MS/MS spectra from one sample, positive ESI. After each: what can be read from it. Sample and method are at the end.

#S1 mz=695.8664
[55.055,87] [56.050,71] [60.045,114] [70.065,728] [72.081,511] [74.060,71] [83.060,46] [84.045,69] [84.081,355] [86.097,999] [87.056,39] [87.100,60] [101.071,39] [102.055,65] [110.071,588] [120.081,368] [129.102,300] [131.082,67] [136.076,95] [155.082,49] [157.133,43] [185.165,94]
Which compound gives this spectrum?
Low-mass fragments fit 136.076 C8H10NO+, 131.082 C5H11N2O2+, 129.102 C6H13N2O+, 120.081 C8H10N+, 110.071 C5H8N3+, 102.055 C4H8NO2+, 86.097 C5H12N+, 84.081 C5H10N+, 84.045 C4H6NO+, 74.060 C3H8NO+, 72.081 C4H10N+, 70.065 C4H8N+, 60.045 C2H6NO+, 56.050 C3H6N+, 55.055 C4H7+. No confident formula. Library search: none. RT 277 s.

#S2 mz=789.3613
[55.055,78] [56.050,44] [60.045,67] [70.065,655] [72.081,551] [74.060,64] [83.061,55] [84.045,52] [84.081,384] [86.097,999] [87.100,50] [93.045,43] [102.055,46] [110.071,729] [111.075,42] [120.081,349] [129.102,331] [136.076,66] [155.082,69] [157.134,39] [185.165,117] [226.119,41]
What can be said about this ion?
Low-mass fragments fit 155.082 C7H11N2O2+, 136.076 C8H10NO+, 129.102 C6H13N2O+, 120.081 C8H10N+, 110.071 C5H8N3+, 86.097 C5H12N+, 84.081 C5H10N+, 84.045 C4H6NO+, 83.061 C4H7N2+, 74.060 C3H8NO+, 72.081 C4H10N+, 70.065 C4H8N+, 60.045 C2H6NO+, 55.055 C4H7+. No confident formula. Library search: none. RT 274 s.

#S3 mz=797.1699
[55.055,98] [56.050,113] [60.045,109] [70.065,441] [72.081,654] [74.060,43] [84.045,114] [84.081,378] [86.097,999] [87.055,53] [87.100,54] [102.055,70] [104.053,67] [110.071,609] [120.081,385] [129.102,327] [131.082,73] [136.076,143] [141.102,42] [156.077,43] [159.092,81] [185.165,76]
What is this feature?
Low-mass fragments fit 159.092 C10H11N2+, 136.076 C8H10NO+, 131.082 C5H11N2O2+, 129.102 C6H13N2O+, 120.081 C8H10N+, 110.071 C5H8N3+, 102.055 C4H8NO2+, 87.055 C3H7N2O+, 86.097 C5H12N+, 84.081 C5H10N+, 84.045 C4H6NO+, 72.081 C4H10N+, 70.065 C4H8N+, 60.045 C2H6NO+, 56.050 C3H6N+, 55.055 C4H7+. No confident formula. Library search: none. RT 281 s.

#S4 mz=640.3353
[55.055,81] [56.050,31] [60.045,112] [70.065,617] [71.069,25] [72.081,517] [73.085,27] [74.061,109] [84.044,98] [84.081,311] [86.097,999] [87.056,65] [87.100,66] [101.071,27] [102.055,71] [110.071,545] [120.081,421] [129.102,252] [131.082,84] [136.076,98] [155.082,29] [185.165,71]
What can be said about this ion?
Low-mass fragments fit 136.076 C8H10NO+, 131.082 C5H11N2O2+, 129.102 C6H13N2O+, 120.081 C8H10N+, 110.071 C5H8N3+, 102.055 C4H8NO2+, 87.056 C3H7N2O+, 86.097 C5H12N+, 84.081 C5H10N+, 84.044 C4H6NO+, 74.061 C3H8NO+, 72.081 C4H10N+, 70.065 C4H8N+, 60.045 C2H6NO+, 55.055 C4H7+. No confident formula. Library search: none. RT 274 s.

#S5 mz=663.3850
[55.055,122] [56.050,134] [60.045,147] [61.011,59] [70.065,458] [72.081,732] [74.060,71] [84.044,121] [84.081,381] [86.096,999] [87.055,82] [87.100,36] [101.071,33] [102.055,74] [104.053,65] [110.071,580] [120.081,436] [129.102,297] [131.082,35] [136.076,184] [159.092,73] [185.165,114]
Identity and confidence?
Low-mass fragments fit 159.092 C10H11N2+, 136.076 C8H10NO+, 129.102 C6H13N2O+, 120.081 C8H10N+, 110.071 C5H8N3+, 102.055 C4H8NO2+, 87.055 C3H7N2O+, 86.096 C5H12N+, 84.081 C5H10N+, 84.044 C4H6NO+, 74.060 C3H8NO+, 72.081 C4H10N+, 70.065 C4H8N+, 60.045 C2H6NO+, 56.050 C3H6N+, 55.055 C4H7+. No confident formula. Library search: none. RT 286 s.

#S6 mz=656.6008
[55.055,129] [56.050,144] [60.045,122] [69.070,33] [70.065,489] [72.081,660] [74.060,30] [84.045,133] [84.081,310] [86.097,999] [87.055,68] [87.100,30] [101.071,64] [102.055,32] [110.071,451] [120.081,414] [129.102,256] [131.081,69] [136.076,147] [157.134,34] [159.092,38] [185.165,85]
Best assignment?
Low-mass fragments fit 136.076 C8H10NO+, 131.081 C5H11N2O2+, 129.102 C6H13N2O+, 120.081 C8H10N+, 110.071 C5H8N3+, 101.071 C4H9N2O+, 87.055 C3H7N2O+, 86.097 C5H12N+, 84.081 C5H10N+, 84.045 C4H6NO+, 72.081 C4H10N+, 70.065 C4H8N+, 60.045 C2H6NO+, 56.050 C3H6N+, 55.055 C4H7+. No confident formula. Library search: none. RT 290 s.

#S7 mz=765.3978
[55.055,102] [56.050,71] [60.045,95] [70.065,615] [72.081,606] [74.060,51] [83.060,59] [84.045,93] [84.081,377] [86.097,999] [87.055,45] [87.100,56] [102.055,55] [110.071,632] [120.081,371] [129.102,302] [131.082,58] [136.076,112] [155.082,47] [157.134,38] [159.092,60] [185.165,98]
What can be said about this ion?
Low-mass fragments fit 159.092 C10H11N2+, 136.076 C8H10NO+, 131.082 C5H11N2O2+, 129.102 C6H13N2O+, 120.081 C8H10N+, 110.071 C5H8N3+, 102.055 C4H8NO2+, 86.097 C5H12N+, 84.081 C5H10N+, 84.045 C4H6NO+, 83.060 C4H7N2+, 74.060 C3H8NO+, 72.081 C4H10N+, 70.065 C4H8N+, 60.045 C2H6NO+, 56.050 C3H6N+, 55.055 C4H7+. No confident formula. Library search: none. RT 278 s.

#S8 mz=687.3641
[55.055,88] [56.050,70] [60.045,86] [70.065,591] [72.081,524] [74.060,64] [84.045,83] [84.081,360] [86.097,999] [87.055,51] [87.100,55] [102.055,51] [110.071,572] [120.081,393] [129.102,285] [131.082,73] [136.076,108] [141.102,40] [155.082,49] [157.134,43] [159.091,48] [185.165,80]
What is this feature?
Low-mass fragments fit 136.076 C8H10NO+, 131.082 C5H11N2O2+, 129.102 C6H13N2O+, 120.081 C8H10N+, 110.071 C5H8N3+, 102.055 C4H8NO2+, 87.055 C3H7N2O+, 86.097 C5H12N+, 84.081 C5H10N+, 84.045 C4H6NO+, 74.060 C3H8NO+, 72.081 C4H10N+, 70.065 C4H8N+, 60.045 C2H6NO+, 56.050 C3H6N+, 55.055 C4H7+. No confident formula. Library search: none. RT 279 s.
